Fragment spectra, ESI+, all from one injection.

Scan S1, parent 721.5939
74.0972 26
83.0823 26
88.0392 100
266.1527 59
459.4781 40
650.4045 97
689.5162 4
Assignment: Low-mass fragments fit 88.0392 C3H6NO2+, 74.0972 C4H12N+. Retention time: 765 s.

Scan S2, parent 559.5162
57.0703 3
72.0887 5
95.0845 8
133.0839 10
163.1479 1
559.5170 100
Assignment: Best ion formula, uncertain: C34H68N2NaO2+. Another ion of the same compound would help confirm this. Retention time: 772 s.

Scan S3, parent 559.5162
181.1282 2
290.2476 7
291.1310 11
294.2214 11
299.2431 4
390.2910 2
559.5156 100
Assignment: The ion is C34H68N2NaO2+. Another ion of the same compound would help confirm this. Retention time: 770 s.

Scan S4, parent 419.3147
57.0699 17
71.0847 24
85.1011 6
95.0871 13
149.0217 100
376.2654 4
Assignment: The ion is C26H43O4+. This scan alone may not settle the call. Much of the strong signal is not assigned to this ion. Retention time: 763 s.

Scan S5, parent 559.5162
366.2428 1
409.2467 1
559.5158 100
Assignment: The ion is C34H68N2NaO2+. Another ion of the same compound would help confirm this. Retention time: 771 s.

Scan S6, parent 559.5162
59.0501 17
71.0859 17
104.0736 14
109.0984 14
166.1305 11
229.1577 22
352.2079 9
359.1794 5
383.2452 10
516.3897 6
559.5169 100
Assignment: The ion is C34H68N2NaO2+. Another ion of the same compound would help confirm this. Retention time: 768 s.

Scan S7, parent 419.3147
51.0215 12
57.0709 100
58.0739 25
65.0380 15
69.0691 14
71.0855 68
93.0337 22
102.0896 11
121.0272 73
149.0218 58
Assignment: The ion is C26H43O4+. This scan alone may not settle the call. Retention time: 765 s.

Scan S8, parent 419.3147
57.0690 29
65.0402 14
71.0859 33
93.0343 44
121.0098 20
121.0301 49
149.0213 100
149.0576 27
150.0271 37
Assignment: The ion is C26H43O4+. This scan alone may not settle the call. Much of the strong signal is not assigned to this ion. Retention time: 769 s.

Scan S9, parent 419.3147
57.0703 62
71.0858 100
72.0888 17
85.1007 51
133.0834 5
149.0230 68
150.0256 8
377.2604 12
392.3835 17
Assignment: Candidate ion formulas, none certain: C26H43O4+ (score 0.70, explains 66%). If right, neutral C26H42O4, [M+H]+. Under C26H43O4+: peaks explained: 149.0230 C8H5O3+, 85.1007 C6H13+, 71.0858 C5H11+, 57.0703 C4H9+. Retention time: 763 s.

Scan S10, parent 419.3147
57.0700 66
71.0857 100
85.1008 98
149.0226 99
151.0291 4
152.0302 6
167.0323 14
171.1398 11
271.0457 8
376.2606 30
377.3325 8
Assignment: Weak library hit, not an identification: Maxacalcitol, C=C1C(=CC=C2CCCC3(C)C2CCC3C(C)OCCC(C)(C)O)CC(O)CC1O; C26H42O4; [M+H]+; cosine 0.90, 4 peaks. Candidate ion formulas, none certain: C26H43O4+ (score 0.72, explains 70%). If right, neutral C26H42O4, [M+H]+. Under C26H43O4+: fragment formulas: 149.0226 C8H5O3+, 85.1008 C6H13+, 71.0857 C5H11+, 57.0700 C4H9+. Retention time: 764 s.

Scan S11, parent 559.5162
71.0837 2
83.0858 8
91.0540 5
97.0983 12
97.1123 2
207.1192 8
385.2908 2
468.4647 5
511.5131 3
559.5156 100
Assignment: The ion is C34H68N2NaO2+. Another ion of the same compound would help confirm this. Retention time: 771 s.

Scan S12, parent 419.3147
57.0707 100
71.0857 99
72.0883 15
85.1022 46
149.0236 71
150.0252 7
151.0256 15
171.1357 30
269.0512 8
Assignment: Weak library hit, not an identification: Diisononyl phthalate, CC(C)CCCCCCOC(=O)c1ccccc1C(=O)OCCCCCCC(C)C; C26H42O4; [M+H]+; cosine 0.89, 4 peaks. Candidate ion formulas, none certain: C26H43O4+ (score 0.66, explains 53%). If right, neutral C26H42O4, [M+H]+. Under C26H43O4+: fragment formulas: 149.0236 C8H5O3+, 71.0857 C5H11+, 57.0707 C4H9+. Retention time: 765 s.

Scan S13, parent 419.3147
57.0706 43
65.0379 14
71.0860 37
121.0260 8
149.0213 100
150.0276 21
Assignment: The ion is C26H43O4+. This scan alone may not settle the call. Much of the strong signal is not assigned to this ion. Retention time: 764 s.

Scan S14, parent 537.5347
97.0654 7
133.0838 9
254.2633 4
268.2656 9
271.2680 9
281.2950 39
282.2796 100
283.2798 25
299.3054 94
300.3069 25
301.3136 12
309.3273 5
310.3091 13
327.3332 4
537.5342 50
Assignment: Tentatively N-[2-(hexadecanoylamino)ethyl]hexadecanamide, CCCCCCCCCCCCCCCC(=O)NCCNC(=O)CCCCCCCCCCCCCCC or a related isomer (C34H68N2O2, [M+H]+). Retention time: 767 s.
Structure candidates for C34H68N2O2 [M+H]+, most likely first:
  N-[2-(hexadecanoylamino)ethyl]hexadecanamide, CCCCCCCCCCCCCCCC(=O)NCCNC(=O)CCCCCCCCCCCCCCC 0.65
  something else 0.35
Peak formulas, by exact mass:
  537.5342: C34H69N2O2+ (precursor)
  310.3091: C20H40NO+
  309.3273: C20H41N2+
  299.3054: C18H39N2O+
  282.2796: C18H36NO+
  281.2950: C18H37N2+
  97.0654: C6H9O+

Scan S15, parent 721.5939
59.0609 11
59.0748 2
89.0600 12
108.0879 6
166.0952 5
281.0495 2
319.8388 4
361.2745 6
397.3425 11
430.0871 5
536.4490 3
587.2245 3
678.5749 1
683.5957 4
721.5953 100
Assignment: Low-mass fragments fit 89.0600 C4H9O2+, 59.0609 C2H7N2+. Commonly read as 89.0600 (polyethylene glycol unit), though other structures fit. Retention time: 764 s.

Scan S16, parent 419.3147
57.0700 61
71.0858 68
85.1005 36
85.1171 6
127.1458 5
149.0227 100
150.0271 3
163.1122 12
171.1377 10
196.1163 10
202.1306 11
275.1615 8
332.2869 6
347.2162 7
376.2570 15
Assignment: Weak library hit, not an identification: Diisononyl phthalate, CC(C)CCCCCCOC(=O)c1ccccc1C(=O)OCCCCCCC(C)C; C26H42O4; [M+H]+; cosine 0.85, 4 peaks. Candidate ion formulas, none certain: C26H43O4+ (score 0.72, explains 61%). If right, neutral C26H42O4, [M+H]+. Under C26H43O4+: assigned ions: 171.1377 C10H19O2+, 163.1122 C11H15O+, 149.0227 C8H5O3+, 85.1005 C6H13+, 71.0858 C5H11+, 57.0700 C4H9+. Retention time: 766 s.

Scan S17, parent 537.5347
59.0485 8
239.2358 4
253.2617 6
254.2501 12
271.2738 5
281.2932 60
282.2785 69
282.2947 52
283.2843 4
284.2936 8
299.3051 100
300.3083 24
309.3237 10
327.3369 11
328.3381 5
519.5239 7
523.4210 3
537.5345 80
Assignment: C34H69N2O2+; most likely C34H68N2O2 as [M+H]+. No structure assigned. This scan alone may not settle the call. Retention time: 769 s.
Structure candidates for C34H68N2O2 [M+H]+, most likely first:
  N-[2-(hexadecanoylamino)ethyl]hexadecanamide, CCCCCCCCCCCCCCCC(=O)NCCNC(=O)CCCCCCCCCCCCCCC 0.45
  something else 0.55
Peak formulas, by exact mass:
  537.5345: C34H69N2O2+ (precursor)
  519.5239: C34H67N2O+ (loss of H2O)
  327.3369: C20H43N2O+
  299.3051: C18H39N2O+
  284.2936: C18H38NO+
  282.2785: C18H36NO+
  271.2738: C16H35N2O+
  59.0485: C3H7O+

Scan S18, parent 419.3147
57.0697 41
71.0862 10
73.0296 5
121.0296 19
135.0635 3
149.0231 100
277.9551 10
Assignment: Tentatively Diisononyl phthalate, CC(C)CCCCCCOC(=O)c1ccccc1C(=O)OCCCCCCC(C)C or a related isomer (C26H42O4, [M+H]+). Likely class: Benzene and substituted derivatives. Retention time: 768 s.
Structure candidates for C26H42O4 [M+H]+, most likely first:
  Diisononyl phthalate, CC(C)CCCCCCOC(=O)c1ccccc1C(=O)OCCCCCCC(C)C 0.58
  CC(C)CCCCCCCOC(=O)c1ccccc1C(=O)OCCCCCC(C)C 0.06
  Dinonyl phthalate, CCCCCCCCCOC(=O)c1ccccc1C(=O)OCCCCCCCCC 0.05
  Bis(3,5,5-trimethylhexyl) phthalate, CC(CCOC(=O)c1ccccc1C(=O)OCCC(C)CC(C)(C)C)CC(C)(C)C 0.05
  CC(C)CCCCCCCCOC(=O)c1ccccc1C(=O)OCCCCC(C)C 0.04
  something else 0.22
Peak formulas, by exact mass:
  149.0231: C8H5O3+
  71.0862: C5H11+
  57.0697: C4H9+

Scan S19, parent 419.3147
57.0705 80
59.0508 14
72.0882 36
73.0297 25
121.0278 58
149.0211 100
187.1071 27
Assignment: The ion is C26H43O4+. This scan alone may not settle the call. Much of the strong signal is not assigned to this ion. Retention time: 764 s.

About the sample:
Mass spectrometer: 6545 Q-TOF LC/MS
Study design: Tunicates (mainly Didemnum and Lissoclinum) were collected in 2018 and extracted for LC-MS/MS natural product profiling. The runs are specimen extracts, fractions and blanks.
Run type: blank
Method: Agilent 6545 Q-TOF LC/MS
Dataset: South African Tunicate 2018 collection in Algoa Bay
